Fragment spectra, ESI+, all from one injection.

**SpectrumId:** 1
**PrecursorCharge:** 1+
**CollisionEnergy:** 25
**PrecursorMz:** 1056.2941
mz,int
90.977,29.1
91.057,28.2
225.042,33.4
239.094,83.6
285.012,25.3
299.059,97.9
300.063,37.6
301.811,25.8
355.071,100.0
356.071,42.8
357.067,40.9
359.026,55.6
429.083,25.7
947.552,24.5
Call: Reads as siloxane background ion. (p = 0.95). tR 5.6 min.

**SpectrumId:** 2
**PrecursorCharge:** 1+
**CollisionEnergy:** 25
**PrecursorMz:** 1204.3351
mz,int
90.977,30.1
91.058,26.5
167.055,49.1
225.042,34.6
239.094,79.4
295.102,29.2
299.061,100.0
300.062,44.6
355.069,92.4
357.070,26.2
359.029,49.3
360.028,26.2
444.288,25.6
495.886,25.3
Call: Reads as siloxane background ion. (p = 0.95). tR 6.0 min.

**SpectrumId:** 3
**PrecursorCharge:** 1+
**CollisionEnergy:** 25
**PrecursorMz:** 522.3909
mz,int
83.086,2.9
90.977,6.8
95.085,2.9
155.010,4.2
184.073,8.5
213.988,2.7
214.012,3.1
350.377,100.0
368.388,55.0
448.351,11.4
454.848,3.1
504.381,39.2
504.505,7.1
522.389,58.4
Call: Tentatively the lipid LPE O-22:1 (C27H56NO6P, [M+H]+). (p = 0.89). tR 6.9 min.
Peaks: 155.010: C3H8O5P+ | 184.073: C5H15NO4P+ | 350.377: C24H48N+ | 368.388: C24H50NO+ | 504.381: C27H55NO5P+ (loss of H2O) | 522.389: precursor

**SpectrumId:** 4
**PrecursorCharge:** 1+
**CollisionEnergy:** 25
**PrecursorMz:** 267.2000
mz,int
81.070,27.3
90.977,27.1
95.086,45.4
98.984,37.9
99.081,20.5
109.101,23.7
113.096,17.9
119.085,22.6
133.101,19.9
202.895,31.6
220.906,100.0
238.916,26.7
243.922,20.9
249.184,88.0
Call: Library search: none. Formula: undetermined. tR 6.1 min.

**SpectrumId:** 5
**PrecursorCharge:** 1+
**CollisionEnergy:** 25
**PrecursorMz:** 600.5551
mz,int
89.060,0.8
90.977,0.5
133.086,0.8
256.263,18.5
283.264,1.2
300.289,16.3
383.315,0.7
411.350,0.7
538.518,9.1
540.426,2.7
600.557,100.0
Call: Tentative composition C36H74NO5+. (p = 0.70). tR 7.3 min.
Peaks: 256.263: C16H34NO+ | 283.264: C18H35O2+ | 300.289: C18H38NO2+ | 600.557: precursor

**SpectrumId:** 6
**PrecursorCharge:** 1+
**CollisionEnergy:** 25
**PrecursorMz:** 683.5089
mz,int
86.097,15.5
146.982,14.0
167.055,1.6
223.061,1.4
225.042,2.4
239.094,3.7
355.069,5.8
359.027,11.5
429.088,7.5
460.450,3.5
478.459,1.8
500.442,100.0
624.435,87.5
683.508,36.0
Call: Composition C36H73N2NaO6P+; not identified further. Class: Sphingolipids. (p = 0.97). tR 7.0 min.
Peaks: 86.097: C5H12N+ | 146.982: C2H5NaO4P+ | 624.435: C33H64NNaO6P+ (loss of C3H9N) | 683.508: precursor

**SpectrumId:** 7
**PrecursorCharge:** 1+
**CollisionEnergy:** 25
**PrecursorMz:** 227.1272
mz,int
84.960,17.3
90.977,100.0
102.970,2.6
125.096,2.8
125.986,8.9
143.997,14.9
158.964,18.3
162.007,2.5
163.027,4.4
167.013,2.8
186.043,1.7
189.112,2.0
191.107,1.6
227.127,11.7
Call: Tentative composition C12H19O4+. This ion alone may not settle the call. Some main peaks are unassigned, so the spectrum may be mixed. The spectrum may be mixed. tR 6.9 min.

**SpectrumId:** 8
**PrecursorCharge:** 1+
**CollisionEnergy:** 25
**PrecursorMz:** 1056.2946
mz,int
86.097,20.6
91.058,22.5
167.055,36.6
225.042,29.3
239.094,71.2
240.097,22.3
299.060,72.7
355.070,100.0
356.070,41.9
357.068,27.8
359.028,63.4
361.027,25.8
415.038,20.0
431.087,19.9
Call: Reads as siloxane background ion. (p = 0.95). tR 7.2 min.

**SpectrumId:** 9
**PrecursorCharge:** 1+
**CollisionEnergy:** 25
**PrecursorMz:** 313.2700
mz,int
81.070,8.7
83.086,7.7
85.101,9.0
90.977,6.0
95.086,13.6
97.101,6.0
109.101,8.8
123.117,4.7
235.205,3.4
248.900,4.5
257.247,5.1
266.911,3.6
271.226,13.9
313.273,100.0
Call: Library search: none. Formula: undetermined. Low-mass fragments fit 109.101 C8H13+, 97.101 C7H13+, 95.086 C7H11+, 85.101 C6H13+, 83.086 C6H11+, 81.070 C6H9+. tR 6.5 min.

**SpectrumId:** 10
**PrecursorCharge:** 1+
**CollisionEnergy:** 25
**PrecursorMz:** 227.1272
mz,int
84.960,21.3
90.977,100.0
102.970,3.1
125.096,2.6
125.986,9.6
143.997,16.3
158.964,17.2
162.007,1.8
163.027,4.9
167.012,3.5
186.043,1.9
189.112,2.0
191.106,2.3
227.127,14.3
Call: Tentative composition C12H19O4+. The call may need more than this one scan. Some main peaks are unassigned, so the spectrum may be mixed. The spectrum may be mixed. tR 6.5 min.

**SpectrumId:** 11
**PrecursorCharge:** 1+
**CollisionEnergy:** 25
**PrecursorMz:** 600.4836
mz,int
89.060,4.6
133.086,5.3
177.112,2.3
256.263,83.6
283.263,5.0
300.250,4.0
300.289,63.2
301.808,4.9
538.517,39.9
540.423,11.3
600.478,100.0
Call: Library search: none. Formula: undetermined. Low-mass fragments fit 133.086 C6H13O3+, 89.060 C4H9O2+. The spectrum may be mixed. tR 7.3 min.

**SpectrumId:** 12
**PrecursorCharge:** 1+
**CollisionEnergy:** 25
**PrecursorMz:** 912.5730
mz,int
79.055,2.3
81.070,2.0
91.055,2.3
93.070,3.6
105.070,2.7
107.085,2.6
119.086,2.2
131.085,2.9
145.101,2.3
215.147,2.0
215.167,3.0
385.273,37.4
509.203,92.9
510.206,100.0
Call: Tentative composition C52H83NO10P+. The spectrum may be mixed. tR 6.2 min.

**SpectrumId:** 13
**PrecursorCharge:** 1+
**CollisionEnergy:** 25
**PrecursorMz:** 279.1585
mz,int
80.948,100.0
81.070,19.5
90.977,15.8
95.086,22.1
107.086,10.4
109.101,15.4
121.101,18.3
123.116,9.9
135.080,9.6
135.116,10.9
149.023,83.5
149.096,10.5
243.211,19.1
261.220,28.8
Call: Composition C16H23O4+; not identified further. (p = 0.98) The spectrum may be mixed. tR 6.4 min.
Peaks: 81.070: C6H9+ | 95.086: C7H11+ | 107.086: C8H11+ | 109.101: C8H13+ | 121.101: C9H13+ | 123.116: C9H15+ | 135.080: C9H11O+ | 135.116: C10H15+ | 149.023: C8H5O3+ | 149.096: C10H13O+

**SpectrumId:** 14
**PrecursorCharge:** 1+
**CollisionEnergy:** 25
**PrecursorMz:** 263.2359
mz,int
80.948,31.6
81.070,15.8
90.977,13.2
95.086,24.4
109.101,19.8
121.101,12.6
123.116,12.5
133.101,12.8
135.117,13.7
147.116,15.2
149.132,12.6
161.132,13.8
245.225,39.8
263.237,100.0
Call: Composition C18H31O+; not identified further. (p = 1.00). tR 6.3 min.
Peaks: 81.070: C6H9+ | 95.086: C7H11+ | 109.101: C8H13+ | 121.101: C9H13+ | 123.116: C9H15+ | 133.101: C10H13+ | 135.117: C10H15+ | 147.116: C11H15+ | 149.132: C11H17+ | 161.132: C12H17+ | 263.237: precursor

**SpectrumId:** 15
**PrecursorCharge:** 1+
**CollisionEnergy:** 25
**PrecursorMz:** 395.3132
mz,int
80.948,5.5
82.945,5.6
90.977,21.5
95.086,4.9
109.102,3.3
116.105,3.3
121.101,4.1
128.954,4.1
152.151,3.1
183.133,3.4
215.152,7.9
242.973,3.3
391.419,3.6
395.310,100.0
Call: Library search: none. Formula: undetermined. Low-mass fragments fit 121.101 C9H13+, 109.102 C8H13+, 95.086 C7H11+. tR 5.5 min.

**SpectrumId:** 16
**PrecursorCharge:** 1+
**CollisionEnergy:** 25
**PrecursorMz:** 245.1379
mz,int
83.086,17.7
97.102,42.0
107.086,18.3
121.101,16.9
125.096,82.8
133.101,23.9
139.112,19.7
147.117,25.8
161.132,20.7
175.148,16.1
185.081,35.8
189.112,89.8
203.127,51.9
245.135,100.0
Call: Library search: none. Formula: undetermined. Neutral losses: C6H10O5 to 83.086. Low-mass fragments fit 139.112 C9H15O+, 133.101 C10H13+, 125.096 C8H13O+, 121.101 C9H13+, 107.086 C8H11+, 97.102 C7H13+, 83.086 C6H11+. tR 7.0 min.

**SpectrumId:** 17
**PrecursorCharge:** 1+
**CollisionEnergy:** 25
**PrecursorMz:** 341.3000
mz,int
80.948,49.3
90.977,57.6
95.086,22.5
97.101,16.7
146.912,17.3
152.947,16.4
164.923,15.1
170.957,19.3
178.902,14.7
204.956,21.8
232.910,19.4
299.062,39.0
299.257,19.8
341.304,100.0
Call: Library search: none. Formula: undetermined. Low-mass fragments fit 97.101 C7H13+, 95.086 C7H11+. tR 5.5 min.

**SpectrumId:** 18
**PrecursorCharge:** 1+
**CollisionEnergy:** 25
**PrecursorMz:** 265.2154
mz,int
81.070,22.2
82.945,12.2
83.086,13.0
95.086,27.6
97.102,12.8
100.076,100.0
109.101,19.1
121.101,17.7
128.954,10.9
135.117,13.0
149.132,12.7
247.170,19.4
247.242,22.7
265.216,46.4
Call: Tentative composition C17H29O2+. The spectrum may be mixed. tR 6.1 min.

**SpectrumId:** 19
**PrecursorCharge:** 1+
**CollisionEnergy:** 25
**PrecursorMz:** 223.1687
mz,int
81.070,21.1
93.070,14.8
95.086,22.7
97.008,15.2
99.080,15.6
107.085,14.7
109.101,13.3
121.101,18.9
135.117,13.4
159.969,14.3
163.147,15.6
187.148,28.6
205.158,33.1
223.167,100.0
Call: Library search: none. Ranked ion formulas (unconfirmed): C14H23O2+ 0.73. Assuming C14H23O2+: assigned ions: 205.158 C14H21O+, 187.148 C14H19+, 163.147 C12H19+, 135.117 C10H15+, 121.101 C9H13+, 109.101 C8H13+, 107.085 C8H11+, 99.080 C6H11O+, 95.086 C7H11+, 93.070 C7H9+, 81.070 C6H9+. Neutral losses: H2O to 205.158, 2 H2O to 187.148, C2H4O2 to 163.147. tR 6.3 min.

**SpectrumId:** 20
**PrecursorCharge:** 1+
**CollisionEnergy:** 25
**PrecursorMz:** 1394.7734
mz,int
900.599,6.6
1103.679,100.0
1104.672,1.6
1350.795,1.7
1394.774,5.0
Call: Likely formula C65H117N3O27 ([M+Na]+, ion C65H117N3NaO27+). This ion alone may not settle the call. (p = 0.70). tR 7.3 min.

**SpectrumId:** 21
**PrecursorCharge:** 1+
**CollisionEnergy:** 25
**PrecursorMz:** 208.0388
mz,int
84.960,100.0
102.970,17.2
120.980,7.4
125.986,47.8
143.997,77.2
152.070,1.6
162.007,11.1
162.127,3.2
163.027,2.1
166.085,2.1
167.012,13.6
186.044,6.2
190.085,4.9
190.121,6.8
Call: Probably not a sample metabolite as such: calcium adduct ion, CaC7H10N3O2+. (p = 0.80). tR 6.4 min.

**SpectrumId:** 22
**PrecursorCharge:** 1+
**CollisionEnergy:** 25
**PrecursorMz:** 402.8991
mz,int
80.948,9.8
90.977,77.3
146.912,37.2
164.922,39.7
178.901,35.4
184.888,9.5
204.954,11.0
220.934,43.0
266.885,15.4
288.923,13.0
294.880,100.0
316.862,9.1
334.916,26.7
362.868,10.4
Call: Reads as inorganic or metal-containing ion. (p = 0.80). tR 5.9 min.

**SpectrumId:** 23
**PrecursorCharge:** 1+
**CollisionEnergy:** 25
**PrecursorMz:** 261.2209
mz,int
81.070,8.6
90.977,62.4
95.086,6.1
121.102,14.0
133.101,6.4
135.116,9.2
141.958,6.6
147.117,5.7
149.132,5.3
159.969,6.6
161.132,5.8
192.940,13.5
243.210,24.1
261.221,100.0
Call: Composition C18H29O+; not identified further. Possibly formed in the source. tR 7.0 min.

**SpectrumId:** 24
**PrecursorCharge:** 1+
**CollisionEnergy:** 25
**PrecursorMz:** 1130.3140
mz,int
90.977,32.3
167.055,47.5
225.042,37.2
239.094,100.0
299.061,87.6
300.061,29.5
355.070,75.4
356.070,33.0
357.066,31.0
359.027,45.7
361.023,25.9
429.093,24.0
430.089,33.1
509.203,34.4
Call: Reads as siloxane background ion. (p = 0.95). tR 6.1 min.

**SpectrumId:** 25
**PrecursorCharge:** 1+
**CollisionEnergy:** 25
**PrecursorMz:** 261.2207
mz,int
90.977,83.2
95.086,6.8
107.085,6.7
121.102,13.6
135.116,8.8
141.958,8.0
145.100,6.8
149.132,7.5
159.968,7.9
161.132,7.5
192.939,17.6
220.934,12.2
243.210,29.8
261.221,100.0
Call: Composition C18H29O+; not identified further. Possibly formed in the source. tR 6.6 min.

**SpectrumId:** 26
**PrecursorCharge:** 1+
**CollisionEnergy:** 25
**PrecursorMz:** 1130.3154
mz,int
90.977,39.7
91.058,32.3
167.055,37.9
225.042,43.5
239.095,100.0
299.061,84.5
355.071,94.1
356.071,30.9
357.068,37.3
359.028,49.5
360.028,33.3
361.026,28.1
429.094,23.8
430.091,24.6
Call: Reads as siloxane background ion. (p = 0.95). tR 5.6 min.

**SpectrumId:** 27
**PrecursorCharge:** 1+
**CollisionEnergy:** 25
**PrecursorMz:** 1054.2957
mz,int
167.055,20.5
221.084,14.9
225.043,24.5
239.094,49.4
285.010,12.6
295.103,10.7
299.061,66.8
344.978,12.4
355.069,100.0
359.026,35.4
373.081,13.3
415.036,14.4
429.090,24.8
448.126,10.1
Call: Reads as siloxane background ion. (p = 0.95). tR 5.9 min.

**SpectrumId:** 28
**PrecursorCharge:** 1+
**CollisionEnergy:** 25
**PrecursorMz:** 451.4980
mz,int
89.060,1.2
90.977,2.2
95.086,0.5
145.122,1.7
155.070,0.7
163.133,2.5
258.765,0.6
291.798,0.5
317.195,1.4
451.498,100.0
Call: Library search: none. Formula: undetermined. Low-mass fragments fit 163.133 C8H19O3+, 95.086 C7H11+, 89.060 C4H9O2+. tR 5.6 min.

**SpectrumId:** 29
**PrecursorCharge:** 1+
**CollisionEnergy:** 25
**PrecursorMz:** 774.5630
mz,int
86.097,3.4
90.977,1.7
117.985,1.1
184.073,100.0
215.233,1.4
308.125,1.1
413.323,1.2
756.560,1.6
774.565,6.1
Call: Likely the lipid PC 34:2;O (C42H80NO9P, [M+H]+). (p = 0.86). tR 6.0 min.
Peaks: 184.073: C5H15NO4P+ | 774.565: precursor

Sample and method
Source: Homo sapiens
Mass spectrometer: ABI Sciex 6600 TripleTOF
Study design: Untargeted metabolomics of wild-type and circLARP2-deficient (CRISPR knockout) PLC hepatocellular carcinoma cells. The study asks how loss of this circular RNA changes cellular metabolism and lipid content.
Material: Cultured cells
Genotype: wild type
Strain: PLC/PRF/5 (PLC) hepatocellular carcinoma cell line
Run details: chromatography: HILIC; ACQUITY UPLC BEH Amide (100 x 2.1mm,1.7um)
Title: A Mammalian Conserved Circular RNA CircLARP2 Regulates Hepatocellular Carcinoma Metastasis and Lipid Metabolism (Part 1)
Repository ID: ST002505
